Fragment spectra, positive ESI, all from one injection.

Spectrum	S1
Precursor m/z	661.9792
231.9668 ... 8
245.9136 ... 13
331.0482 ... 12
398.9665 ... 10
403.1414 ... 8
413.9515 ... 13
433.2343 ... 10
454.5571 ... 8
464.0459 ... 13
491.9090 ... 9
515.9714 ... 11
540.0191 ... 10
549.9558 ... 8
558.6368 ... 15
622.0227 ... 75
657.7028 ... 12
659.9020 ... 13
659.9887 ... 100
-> Likely inorganic or metal-containing ion. Estimated probability 0.65. Eluted at 60 s.

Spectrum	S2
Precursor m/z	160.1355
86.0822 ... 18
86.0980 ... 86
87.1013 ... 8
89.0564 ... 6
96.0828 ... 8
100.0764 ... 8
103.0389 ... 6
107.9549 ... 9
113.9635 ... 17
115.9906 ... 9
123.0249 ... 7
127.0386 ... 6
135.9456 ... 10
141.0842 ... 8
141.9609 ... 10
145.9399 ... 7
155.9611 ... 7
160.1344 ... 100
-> Small ions: 100.0764 C5H10NO+. Eluted at 118 s.

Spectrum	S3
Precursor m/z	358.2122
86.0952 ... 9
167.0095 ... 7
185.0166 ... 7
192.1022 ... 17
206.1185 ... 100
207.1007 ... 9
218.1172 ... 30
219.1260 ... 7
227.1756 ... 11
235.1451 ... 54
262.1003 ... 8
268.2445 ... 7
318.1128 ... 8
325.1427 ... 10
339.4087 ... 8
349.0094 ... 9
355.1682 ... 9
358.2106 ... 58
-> Formula candidates: C20H28N3O3+ (50% of fragment height). Eluted at 182 s.

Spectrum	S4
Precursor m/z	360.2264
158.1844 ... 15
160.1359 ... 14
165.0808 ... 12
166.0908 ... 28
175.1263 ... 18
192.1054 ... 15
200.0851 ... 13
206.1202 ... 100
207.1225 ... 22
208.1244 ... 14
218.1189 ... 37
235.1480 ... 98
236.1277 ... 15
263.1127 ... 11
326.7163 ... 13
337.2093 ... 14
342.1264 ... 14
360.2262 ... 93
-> Unassigned. Eluted at 185 s.

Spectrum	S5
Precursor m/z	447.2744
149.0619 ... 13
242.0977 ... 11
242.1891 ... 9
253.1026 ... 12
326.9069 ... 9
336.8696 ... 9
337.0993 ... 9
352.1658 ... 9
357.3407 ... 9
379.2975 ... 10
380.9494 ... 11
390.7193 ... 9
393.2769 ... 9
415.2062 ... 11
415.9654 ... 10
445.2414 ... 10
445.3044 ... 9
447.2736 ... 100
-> Tentative composition C26H39O6+. This ion alone may not settle the call. Eluted at 219 s.

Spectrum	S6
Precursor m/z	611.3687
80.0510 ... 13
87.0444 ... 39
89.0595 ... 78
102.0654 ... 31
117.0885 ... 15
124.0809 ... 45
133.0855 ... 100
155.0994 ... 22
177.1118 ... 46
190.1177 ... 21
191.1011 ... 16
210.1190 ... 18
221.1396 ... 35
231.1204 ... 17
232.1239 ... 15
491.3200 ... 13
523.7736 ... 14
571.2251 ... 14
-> Small ions: 89.0595 C4H9O2+, 87.0444 C4H7O2+. Eluted at 253 s.

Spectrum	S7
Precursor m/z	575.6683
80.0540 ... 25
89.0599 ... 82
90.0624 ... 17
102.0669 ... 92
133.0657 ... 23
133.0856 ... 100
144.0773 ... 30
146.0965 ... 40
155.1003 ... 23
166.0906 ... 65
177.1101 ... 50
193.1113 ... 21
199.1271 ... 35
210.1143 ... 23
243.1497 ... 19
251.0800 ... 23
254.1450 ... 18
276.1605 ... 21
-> Small ions: 146.0965 C10H12N+, 144.0773 C5H10N3O2+, 89.0599 C4H9O2+. Eluted at 257 s.

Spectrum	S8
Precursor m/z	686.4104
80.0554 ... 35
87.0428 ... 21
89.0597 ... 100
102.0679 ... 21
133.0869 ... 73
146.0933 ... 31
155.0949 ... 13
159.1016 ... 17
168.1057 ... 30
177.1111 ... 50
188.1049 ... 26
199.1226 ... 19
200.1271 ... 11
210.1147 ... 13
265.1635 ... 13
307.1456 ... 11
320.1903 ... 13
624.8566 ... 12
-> Small ions: 159.1016 C8H15O3+, 133.0869 C6H13O3+, 89.0597 C4H9O2+. Eluted at 257 s.

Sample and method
Organism or sample type: Homo sapiens
Acquired on: impact
Extract: ethanol-water (9:1)
Clinical group: healthy
Material: feces
Method: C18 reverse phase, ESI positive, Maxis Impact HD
Time: day 12
Data set: Malawi Legume Study
Keywords: Stool, metabolomics
